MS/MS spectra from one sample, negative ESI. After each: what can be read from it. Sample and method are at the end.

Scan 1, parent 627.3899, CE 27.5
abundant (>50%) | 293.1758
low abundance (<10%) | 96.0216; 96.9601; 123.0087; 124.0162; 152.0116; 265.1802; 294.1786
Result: Best ion formula, uncertain: C37H55O8-.
Peak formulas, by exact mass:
  265.1802 = C16H25O3-
  293.1758 = C17H25O4-

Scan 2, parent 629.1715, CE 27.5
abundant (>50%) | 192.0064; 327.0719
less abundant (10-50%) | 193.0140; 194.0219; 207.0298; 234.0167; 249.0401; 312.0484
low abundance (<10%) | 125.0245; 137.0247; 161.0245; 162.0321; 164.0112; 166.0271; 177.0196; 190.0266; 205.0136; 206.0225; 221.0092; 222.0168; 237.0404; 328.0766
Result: Best ion formula, uncertain: C27H33O17-.
Peak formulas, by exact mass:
  125.0245 = C6H5O3-
  177.0196 = C9H5O4-
  193.0140 = C9H5O5-
  194.0219 = C9H6O5-•
  207.0298 = C10H7O5-
  234.0167 = C11H6O6-•
  249.0401 = C12H9O6-
  312.0484 = C13H12O9-•
  327.0719 = C14H15O9-

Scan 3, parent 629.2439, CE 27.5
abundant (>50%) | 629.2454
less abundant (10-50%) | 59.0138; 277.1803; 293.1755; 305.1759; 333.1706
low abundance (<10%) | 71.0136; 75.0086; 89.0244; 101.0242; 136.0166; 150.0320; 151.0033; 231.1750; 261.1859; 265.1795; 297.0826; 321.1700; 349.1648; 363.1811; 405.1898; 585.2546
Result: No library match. Tentative formulas, best first: C29H41O15- (score 0.67, explains 96%). The first would be C29H42O15 as [M-H]-. Under C29H41O15-: main product ions: 585.2546 C28H41O13-, 363.1811 C20H27O6-, 349.1648 C19H25O6-, 333.1706 C19H25O5-, 321.1700 C18H25O5-, 305.1759 C18H25O4-, 297.0826 C10H17O10-, 293.1755 C17H25O4-, 277.1803 C17H25O3-, 261.1859 C17H25O2-, 231.1750 C16H23O-, 101.0242 C4H5O3-, 89.0244 C3H5O3-, 75.0086 C2H3O3-, 71.0136 C3H3O2-, 59.0138 C2H3O2-. Mass differences fit CO2 to 585.2546.

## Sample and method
Study organism: Ardisia japonica
MS platform: Q Exactive
Dataset: Reference metabolome of Ardisia japonica, several tissues, redundant spectra removed
